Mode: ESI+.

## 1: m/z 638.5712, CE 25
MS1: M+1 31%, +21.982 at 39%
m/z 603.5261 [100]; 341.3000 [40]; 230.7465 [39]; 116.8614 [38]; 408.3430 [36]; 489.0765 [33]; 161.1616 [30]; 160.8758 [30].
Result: Ion formula probably C39H76NO5+. Some main peaks are unassigned, so the spectrum may be mixed. Retention 23.6 min.

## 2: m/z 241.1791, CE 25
m/z 102.1278 [100]; 223.1687 [94] <C14H23O2+>; 95.0856 [39] <C7H11+>; 187.1483 [37] <C14H19+>; 205.1226 [36]; 113.0962 [35] <C7H13O+>; 205.1582 [30] <C14H21O+>; 81.0707 [29] <C6H9+>; 121.1013 [29] <C9H13+>; 107.0859 [27] <C8H11+>; 135.1167 [23] <C10H15+>; 127.1119 [22] <C8H15O+>; 139.1437 [21].
Result: The ion is C14H25O3+. Estimated probability 0.99. The spectrum may be mixed. Retention 23.6 min.

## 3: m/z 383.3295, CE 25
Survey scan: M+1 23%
m/z 383.3297 [100] <C27H43O+ (precursor)>; 301.2095 [5]; 81.0702 [5] <C6H9+>; 301.2521 [4] <C21H33O+>; 163.1460 [2]; 157.1002 [2]; 109.1006 [2] <C8H13+>.
Result: Ion formula probably C27H43O+. Estimated probability 0.70. Retention 23.6 min.
Structure candidates for C27H42O [M+H]+, most likely first: 3,5-cholestadien-7-one, CC(C)CCCC(C)C1CCC2C3C(=O)C=C4C=CCCC4(C)C3CCC12C, p=9%; CC(C=CC1CC1C)C1CCC2C3CCC4=CC(O)CCC4(C)C3CCC12C, p=9%; CC(C)CCCC(C)C1CCC2C3C(C=O)=C4C=CCCC4(C)C3CCC12C, p=5%; 7-dehydrodesmosterol, CC(C)=CCCC(C)C1CCC2C3=CC=C4CC(O)CCC4(C)C3CCC21C, p=5%; something else, p=72%

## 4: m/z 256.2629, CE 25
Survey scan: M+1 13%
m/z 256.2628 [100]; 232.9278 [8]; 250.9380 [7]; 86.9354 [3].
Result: Ion formula probably C16H34NO+. Retention 23.6 min.

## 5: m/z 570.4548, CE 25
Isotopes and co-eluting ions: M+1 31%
m/z 133.0853 [100] <C6H13O3+>; 89.0600 [85] <C4H9O2+>; 177.1119 [38] <C8H17O4+>; 301.2350 [26]; 239.1496 [25] <C10H23O6+>; 137.0392 [24]; 105.0133 [20]; 87.0713 [19].
Result: C29H64NO9+; most likely C29H60O9 as [M+NH4]+. No structure assigned. Class: Organooxygen compounds. Estimated probability 0.88. Retention 23.6 min.
Structure candidates for C29H60O9 [M+NH4]+, most likely first: CCCCCCCCCCCC(C)OCCOCCOCCOCCOCCOCCOCCOCCO, p=26%; CCCCCCCCCCCCCOCCOCCOCCOCCOCCOCCOCCOCCO, p=14%; CCCCCCCCCCC(CC)OCCOCCOCCOCCOCCOCCOCCOCCO (in silico), p=4%; CCCCCCC(CCCCCC)OCCOCCOCCOCCOCCOCCOCCOCCO (in silico), p=3%; something else, p=53%

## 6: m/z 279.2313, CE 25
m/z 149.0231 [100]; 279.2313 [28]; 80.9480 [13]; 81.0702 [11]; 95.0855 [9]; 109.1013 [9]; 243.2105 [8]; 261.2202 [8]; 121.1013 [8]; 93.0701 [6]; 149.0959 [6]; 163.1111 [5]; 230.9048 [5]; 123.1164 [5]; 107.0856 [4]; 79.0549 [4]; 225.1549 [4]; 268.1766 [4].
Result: The ion is C18H31O2+. The spectrum may be mixed. Retention 23.6 min.

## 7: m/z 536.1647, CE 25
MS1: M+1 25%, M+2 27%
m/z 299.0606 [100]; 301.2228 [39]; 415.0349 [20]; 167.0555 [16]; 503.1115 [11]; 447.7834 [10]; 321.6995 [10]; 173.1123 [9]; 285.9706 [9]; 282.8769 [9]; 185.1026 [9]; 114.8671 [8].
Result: Likely siloxane background ion. Estimated probability 0.95. Retention 23.7 min.

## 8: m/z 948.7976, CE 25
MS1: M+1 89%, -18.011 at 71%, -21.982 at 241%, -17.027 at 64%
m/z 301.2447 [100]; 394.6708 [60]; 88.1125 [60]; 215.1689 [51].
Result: Ion formula probably C61H106NO6+. This scan alone may not settle the call. Some main peaks are unassigned, so the spectrum may be mixed. Retention 23.7 min.

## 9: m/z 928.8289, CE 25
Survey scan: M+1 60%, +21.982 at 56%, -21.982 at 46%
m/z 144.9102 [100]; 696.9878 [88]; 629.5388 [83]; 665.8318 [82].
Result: Ion formula probably C59H110NO6+. Retention 23.7 min.

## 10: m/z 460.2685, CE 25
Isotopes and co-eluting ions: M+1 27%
m/z 119.0856 [100] <C9H11+>; 135.0804 [26] <C9H11O+>; 147.0642 [7]; 129.9098 [7]; 390.7431 [7]; 214.8445 [7].
Result: Ion formula probably C26H38NO6+. This scan alone may not settle the call. Estimated probability 0.85. Retention 23.7 min.

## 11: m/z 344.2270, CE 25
m/z 89.0599 [100] <C4H9O2+>; 133.0858 [80] <C6H13O3+>; 228.7438 [56]; 327.2005 [50] <C14H31O8+>; 263.0145 [38]; 301.2332 [34]; 243.8052 [28]; 293.8541 [28]; 291.9970 [28].
Result: [M+NH4]+ of C14H30O8; best candidate, uncertain: heptaethylene glycol, OCCOCCOCCOCCOCCOCCOCCO. Estimated probability 0.62. The spectrum may be mixed. Retention 23.7 min.
Structure candidates for C14H30O8 [M+NH4]+, most likely first: heptaethylene glycol, OCCOCCOCCOCCOCCOCCOCCO, p=62%; something else, p=38%

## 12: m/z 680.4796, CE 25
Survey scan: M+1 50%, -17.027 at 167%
m/z 551.3278 [100] <C34H48O4P+>; 607.3909 [98] <C38H56O4P+>; 495.2628 [78]; 663.4516 [58]; 230.0454 [11]; 148.9930 [9]; 360.4003 [8]; 110.9491 [8]; 234.2012 [7]; 311.0247 [7]; 271.7428 [7]; 103.0402 [7].
Result: Likely Tris(2,4-di-tert-butylphenyl)phosphate, CC(C)(C)c1ccc(OP(=O)(Oc2ccc(C(C)(C)C)cc2C(C)(C)C)Oc2ccc(C(C)(C)C)cc2C(C)(C)C)c(C(C)(C)C)c1 or a close isomer (C42H63O4P, [M+NH4]+). Class: Organic phosphoric acids and derivatives. Estimated probability 0.75. Retention 23.7 min.
Structure candidates for C42H63O4P [M+NH4]+, most likely first: Tris(2,4-di-tert-butylphenyl)phosphate, CC(C)(C)c1ccc(OP(=O)(Oc2ccc(C(C)(C)C)cc2C(C)(C)C)Oc2ccc(C(C)(C)C)cc2C(C)(C)C)c(C(C)(C)C)c1, p=36%; tris(3,5-ditert-butylphenyl) phosphate, CC(C)(C)c1cc(OP(=O)(Oc2cc(C(C)(C)C)cc(C(C)(C)C)c2)Oc2cc(C(C)(C)C)cc(C(C)(C)C)c2)cc(C(C)(C)C)c1, p=4%; something else, p=60%

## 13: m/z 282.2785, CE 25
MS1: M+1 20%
m/z 282.2784 [100] <C18H36NO+ (precursor)>; 265.2518 [22]; 247.2410 [22]; 97.1011 [17] <C7H13+>; 83.0857 [15] <C6H11+>; 95.0862 [9] <C7H11+>; 135.1165 [8] <C10H15+>; 81.0702 [8] <C6H9+>; 149.1322 [8] <C11H17+>; 109.1012 [8] <C8H13+>; 111.1169 [7] <C8H15+>; 163.1472 [7]; 97.0650 [6] <C6H9O+>; 111.0805 [5] <C7H11O+>; 114.0910 [5] <C6H12NO+>; 134.1659 [5].
Result: The ion is C18H36NO+. Class: Fatty Acyls. Estimated probability 1.00. Retention 23.7 min.

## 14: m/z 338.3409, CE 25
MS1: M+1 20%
m/z 338.3409 [100] <C22H44NO+ (precursor)>; 321.3156 [39] <C22H41O+>; 303.3036 [38]; 97.1015 [37] <C7H13+>; 88.1123 [35] <C5H14N+>; 83.0861 [28] <C6H11+>; 97.0650 [23] <C6H9O+>.
Result: Probably FA 22:1 amide, C22H43NO, as [M+H]+. Estimated probability 0.78. Retention 23.7 min.

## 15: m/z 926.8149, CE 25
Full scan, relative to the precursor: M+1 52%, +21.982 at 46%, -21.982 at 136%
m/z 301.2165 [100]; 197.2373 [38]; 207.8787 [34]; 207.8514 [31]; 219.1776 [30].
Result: C59H108NO6+; most likely C59H104O6 as [M+NH4]+. No structure assigned. Retention 23.7 min.

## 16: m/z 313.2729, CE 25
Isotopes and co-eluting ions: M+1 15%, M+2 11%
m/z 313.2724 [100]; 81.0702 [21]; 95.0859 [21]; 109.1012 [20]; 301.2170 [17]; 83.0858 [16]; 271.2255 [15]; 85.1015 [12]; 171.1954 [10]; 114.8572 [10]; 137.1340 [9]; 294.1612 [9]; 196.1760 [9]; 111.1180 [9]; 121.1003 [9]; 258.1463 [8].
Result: The ion is C19H37O3+. Retention 23.7 min.

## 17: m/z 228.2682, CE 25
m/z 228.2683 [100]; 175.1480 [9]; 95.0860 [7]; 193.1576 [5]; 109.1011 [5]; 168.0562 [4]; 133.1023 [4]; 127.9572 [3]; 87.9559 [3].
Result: The ion is C15H34N+. This scan alone may not settle the call. The spectrum may be mixed. Retention 23.7 min.

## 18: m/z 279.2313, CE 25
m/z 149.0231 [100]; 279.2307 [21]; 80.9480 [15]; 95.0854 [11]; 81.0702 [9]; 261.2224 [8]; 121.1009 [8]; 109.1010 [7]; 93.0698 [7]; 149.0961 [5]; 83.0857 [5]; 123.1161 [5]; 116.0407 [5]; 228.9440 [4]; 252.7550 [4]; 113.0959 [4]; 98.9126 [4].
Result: The ion is C18H31O2+. The spectrum may be mixed. Retention 23.8 min.

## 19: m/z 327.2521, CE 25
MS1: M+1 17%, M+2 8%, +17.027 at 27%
m/z 327.2539 [100] <C19H35O4+ (precursor)>; 109.1010 [46] <C8H13+>; 89.0602 [44]; 301.2139 [41]; 83.0860 [39] <C6H11+>; 81.0705 [37] <C6H9+>; 95.0856 [37] <C7H11+>; 217.1949 [36] <C16H25+>; 98.9844 [36]; 133.0864 [30]; 271.2274 [27] <C16H31O3+>; 97.1017 [24] <C7H13+>; 133.1020 [17] <C10H13+>.
Result: Ion formula probably C19H35O4+. Estimated probability 0.81. Retention 23.8 min.

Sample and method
Organism or sample type: Mus musculus
Instrument: Thermo Q Exactive Plus Orbitrap
Genotype: wild type
Time: 3 h NAC
Treatment: 24 h fasting then N-acetylcysteine
Method: positive mode, reversed phase C18
Material: liver
Sample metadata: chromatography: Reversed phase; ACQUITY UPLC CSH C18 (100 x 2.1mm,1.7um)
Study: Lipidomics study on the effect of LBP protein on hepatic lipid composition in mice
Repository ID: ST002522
